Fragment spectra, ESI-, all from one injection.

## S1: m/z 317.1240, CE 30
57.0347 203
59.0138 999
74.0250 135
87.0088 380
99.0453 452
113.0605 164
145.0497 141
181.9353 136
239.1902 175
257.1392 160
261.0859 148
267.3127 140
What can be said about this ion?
The ion is C14H21O8-. This scan alone may not settle the call. The spectrum may be mixed. Observed at 555 s.
Peaks: 145.0497: C6H9O4-; 113.0605: C6H9O2-; 99.0453: C5H7O2-; 87.0088: C3H3O3-; 59.0138: C2H3O2-; 57.0347: C3H5O-

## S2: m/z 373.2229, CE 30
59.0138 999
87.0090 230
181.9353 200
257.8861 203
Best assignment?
Tentative composition C19H33O7-. The spectrum may be mixed. Observed at 556 s.
Peaks: 87.0090: C3H3O3-; 59.0138: C2H3O2-

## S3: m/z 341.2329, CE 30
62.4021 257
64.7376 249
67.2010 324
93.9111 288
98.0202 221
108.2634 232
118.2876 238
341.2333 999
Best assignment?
The ion is C19H33O5-. This scan alone may not settle the call. Much of the strong signal is not assigned to this ion. The spectrum may be mixed. Observed at 556 s.

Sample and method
Mass spectrometer: Thermo Orbitrap ID-X Tribrid
Method: negative mode lipidomics, C18
Run type: pooled QC
Sample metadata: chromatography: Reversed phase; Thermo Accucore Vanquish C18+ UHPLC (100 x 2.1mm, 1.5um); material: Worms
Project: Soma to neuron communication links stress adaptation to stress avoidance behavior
